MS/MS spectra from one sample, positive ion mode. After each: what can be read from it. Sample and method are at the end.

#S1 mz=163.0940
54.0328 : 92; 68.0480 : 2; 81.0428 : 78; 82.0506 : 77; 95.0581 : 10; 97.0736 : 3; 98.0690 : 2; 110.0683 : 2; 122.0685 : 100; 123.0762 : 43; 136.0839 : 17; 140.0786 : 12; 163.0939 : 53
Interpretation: The ion at 82.0506 would be the monomer if this is a proton-bound dimer. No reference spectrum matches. No formula scored well. Mass differences fit HCN to 136.0839. Small ions: 54.0328 C3H4N+. It comes off at 9.2 min.

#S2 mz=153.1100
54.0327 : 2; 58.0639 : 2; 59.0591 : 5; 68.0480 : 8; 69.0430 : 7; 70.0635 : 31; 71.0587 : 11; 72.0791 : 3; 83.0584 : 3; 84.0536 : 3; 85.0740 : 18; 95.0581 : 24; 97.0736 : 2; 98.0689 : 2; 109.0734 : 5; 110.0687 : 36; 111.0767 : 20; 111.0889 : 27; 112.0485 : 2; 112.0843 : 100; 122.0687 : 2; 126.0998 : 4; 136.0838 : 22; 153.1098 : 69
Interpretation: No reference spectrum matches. Candidate ion formulas, none certain: C5H14N4Na+ (score 0.17, explains 94%). Mass differences fit NH3 to 136.0838. Small ions: 71.0587 C3H7N2+, 70.0635 C4H8N+, 59.0591 C2H7N2+. Possible markers: 70.0635 (proline immonium). It comes off at 9.2 min.

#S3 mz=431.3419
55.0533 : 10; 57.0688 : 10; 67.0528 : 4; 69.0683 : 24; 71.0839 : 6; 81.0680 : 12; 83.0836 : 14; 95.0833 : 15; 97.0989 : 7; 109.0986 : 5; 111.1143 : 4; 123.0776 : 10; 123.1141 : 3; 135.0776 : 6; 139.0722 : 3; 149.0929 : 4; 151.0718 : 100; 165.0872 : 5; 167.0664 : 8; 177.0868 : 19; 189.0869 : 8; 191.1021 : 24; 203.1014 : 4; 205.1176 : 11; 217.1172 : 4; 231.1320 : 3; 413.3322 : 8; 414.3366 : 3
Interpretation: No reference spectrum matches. No formula scored well. Small ions: 71.0839 C5H11+, 69.0683 C5H9+, 57.0688 C4H9+, 55.0533 C4H7+. It comes off at 9.2 min.

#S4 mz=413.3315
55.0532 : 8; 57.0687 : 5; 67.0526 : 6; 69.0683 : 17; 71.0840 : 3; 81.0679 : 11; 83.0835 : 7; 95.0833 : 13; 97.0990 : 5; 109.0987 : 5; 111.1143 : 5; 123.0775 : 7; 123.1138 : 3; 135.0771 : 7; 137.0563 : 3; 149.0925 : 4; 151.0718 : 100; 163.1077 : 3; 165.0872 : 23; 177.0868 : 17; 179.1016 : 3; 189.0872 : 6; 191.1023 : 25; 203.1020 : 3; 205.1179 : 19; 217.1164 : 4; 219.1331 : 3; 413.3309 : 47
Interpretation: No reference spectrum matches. No formula scored well. Small ions: 69.0683 C5H9+, 57.0687 C4H9+, 55.0532 C4H7+. It comes off at 9.2 min.

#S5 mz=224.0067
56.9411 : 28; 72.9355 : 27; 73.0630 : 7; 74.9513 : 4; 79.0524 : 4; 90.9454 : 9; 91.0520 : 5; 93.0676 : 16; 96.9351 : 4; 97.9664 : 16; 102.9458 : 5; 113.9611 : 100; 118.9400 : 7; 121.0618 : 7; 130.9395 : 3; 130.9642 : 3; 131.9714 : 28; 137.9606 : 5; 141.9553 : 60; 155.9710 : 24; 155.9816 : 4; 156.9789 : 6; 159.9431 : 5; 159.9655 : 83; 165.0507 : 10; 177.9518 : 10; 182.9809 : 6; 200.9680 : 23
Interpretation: Likely inorganic or metal-containing ion. It comes off at 9.2 min.

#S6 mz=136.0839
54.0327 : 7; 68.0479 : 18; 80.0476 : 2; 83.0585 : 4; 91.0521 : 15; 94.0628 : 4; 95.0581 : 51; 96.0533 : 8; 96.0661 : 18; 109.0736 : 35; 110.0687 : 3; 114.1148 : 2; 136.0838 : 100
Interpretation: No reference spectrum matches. No formula scored well. Mass differences fit HCN to 109.0736. Small ions: 54.0327 C3H4N+. It comes off at 9.3 min.

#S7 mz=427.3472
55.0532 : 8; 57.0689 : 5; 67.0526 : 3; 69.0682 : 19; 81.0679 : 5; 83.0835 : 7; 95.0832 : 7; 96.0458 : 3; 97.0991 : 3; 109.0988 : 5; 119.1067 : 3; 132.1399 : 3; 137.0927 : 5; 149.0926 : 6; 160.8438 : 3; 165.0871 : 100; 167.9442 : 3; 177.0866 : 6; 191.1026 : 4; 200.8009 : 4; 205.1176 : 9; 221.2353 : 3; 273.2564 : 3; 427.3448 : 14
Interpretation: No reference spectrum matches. No formula scored well. Small ions: 69.0682 C5H9+, 57.0689 C4H9+, 55.0532 C4H7+. It comes off at 9.4 min.

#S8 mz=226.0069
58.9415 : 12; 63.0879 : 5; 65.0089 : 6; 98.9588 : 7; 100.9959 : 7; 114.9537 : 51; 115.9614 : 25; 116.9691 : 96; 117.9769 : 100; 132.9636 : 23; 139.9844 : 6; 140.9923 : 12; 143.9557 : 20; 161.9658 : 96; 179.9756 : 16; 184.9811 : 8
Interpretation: Likely inorganic or metal-containing ion. It comes off at 9.4 min.

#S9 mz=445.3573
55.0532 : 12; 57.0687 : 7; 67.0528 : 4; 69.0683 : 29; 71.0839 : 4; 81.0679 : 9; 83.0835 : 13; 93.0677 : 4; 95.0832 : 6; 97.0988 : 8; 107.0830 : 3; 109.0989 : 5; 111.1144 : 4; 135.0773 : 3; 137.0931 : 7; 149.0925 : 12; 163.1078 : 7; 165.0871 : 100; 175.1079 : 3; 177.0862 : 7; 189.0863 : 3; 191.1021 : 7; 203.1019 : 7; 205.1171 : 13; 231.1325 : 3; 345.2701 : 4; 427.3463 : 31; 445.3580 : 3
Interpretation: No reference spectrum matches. No formula scored well. Mass differences fit H2O to 427.3463. Small ions: 69.0683 C5H9+, 57.0687 C4H9+, 55.0532 C4H7+. It comes off at 9.4 min.

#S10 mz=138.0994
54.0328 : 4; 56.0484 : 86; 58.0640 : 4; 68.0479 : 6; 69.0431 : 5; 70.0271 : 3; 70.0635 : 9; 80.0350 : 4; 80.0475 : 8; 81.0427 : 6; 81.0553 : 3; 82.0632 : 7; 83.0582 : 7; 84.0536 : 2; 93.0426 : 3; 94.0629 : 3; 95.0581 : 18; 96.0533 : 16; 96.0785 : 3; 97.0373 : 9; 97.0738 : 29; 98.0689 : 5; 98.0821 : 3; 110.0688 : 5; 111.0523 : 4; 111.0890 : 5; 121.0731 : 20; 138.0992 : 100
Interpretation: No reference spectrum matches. Candidate ion formulas, none certain: C5H13N3Na+ (score 0.30, explains 92%). Mass differences fit NH3 to 121.0731, C3H6 to 96.0533. Small ions: 70.0635 C4H8N+, 69.0431 C3H5N2+, 58.0640 C3H8N+, 56.0484 C3H6N+. It comes off at 9.5 min.

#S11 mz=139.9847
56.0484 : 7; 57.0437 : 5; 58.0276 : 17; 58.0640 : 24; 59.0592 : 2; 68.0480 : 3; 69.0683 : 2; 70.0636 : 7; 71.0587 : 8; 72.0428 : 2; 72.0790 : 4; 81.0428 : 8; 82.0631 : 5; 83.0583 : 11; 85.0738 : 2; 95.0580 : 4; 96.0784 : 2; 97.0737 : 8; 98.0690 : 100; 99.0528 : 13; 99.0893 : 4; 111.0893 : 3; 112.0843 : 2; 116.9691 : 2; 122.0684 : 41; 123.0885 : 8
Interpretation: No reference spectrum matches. No formula scored well. It comes off at 9.6 min.

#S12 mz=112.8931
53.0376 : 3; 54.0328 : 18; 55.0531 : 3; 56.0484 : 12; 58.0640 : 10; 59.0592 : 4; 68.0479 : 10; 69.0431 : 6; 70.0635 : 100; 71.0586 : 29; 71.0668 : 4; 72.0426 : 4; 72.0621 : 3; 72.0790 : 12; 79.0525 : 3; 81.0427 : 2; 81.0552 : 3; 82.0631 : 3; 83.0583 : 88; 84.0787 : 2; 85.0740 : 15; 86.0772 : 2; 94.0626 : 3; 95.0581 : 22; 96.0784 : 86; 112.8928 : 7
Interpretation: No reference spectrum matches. No formula scored well. It comes off at 9.6 min.

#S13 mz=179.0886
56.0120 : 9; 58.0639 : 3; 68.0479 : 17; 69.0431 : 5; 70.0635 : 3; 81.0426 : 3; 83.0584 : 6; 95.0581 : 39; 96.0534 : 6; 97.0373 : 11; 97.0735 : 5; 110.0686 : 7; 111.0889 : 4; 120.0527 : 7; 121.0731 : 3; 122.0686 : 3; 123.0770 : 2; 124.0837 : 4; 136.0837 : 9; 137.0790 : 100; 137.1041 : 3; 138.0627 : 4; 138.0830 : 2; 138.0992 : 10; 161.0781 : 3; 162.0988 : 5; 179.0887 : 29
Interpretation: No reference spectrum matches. No formula scored well. Mass differences fit C2H2O to 137.0790. Small ions: 56.0120 C2H2NO+. It comes off at 9.6 min.

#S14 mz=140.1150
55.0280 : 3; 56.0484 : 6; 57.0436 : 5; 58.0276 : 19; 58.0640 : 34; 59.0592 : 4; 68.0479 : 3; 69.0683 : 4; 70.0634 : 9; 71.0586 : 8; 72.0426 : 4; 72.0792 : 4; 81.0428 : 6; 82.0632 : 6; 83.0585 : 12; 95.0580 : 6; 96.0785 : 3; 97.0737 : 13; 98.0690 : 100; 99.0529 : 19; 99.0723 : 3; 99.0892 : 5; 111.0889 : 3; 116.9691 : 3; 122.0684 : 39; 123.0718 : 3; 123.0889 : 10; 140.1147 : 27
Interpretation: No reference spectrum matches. No formula scored well. Mass differences fit NH3 to 123.0889, C3H6 to 98.0690. Small ions: 58.0640 C3H8N+. It comes off at 9.7 min.

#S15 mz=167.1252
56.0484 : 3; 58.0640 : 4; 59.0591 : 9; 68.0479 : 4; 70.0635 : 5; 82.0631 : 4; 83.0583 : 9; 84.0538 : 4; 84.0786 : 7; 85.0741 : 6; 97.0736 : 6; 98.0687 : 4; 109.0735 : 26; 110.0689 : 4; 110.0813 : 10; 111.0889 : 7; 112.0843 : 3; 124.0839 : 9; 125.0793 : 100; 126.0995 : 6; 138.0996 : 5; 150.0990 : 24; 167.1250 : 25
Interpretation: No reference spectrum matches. Candidate ion formulas, none certain: C6H16N4Na+ (score 0.14, explains 92%). Mass differences fit NH3 to 150.0990, C3H6 to 125.0793. Small ions: 59.0591 C2H7N2+. It comes off at 9.7 min.

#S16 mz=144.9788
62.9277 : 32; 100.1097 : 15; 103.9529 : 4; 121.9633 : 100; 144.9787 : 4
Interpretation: Likely inorganic or metal-containing ion. It comes off at 9.7 min.

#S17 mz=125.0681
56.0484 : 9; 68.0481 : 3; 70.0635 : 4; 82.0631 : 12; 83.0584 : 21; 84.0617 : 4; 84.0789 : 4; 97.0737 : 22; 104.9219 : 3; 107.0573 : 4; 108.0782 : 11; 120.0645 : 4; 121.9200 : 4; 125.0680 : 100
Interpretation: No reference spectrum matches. No formula scored well. Mass differences fit H2O to 107.0573, CO to 97.0737, C2H2O to 83.0584, HNCO to 82.0631. Small ions: 70.0635 C4H8N+, 56.0484 C3H6N+. Possible markers: 70.0635 (proline immonium). It comes off at 9.7 min.

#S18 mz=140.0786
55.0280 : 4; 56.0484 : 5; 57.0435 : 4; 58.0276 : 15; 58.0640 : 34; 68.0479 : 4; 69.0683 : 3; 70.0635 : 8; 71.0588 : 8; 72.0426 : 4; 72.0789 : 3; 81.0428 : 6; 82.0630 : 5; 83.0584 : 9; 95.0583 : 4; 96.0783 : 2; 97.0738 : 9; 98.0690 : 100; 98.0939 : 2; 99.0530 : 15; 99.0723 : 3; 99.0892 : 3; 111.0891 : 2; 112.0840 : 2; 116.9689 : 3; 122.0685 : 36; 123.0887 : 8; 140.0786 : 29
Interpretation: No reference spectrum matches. Candidate ion formulas, none certain: C4H11N3NaO+ (score 0.11, explains 87%). Mass differences fit H2O to 122.0685, C2H2O to 98.0690. Small ions: 71.0588 C3H7N2+, 70.0635 C4H8N+, 58.0640 C3H8N+, 58.0276 C2H4NO+, 56.0484 C3H6N+. It comes off at 9.8 min.

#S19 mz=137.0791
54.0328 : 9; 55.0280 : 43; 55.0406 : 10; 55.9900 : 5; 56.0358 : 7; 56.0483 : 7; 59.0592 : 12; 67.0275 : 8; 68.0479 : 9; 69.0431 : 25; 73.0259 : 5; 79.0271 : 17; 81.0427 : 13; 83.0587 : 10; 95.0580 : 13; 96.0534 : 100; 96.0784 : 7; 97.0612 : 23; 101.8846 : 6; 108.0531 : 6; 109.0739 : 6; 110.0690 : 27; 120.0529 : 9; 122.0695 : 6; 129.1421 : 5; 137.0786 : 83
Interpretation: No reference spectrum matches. No formula scored well. Mass differences fit HCN to 110.0690. Small ions: 69.0431 C3H5N2+, 67.0275 C3H3N2+, 59.0592 C2H7N2+, 56.0483 C3H6N+, 55.0280 C2H3N2+, 54.0328 C3H4N+. It comes off at 9.8 min.

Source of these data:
Source: Mus musculus
MS platform: Q Exactive
Study: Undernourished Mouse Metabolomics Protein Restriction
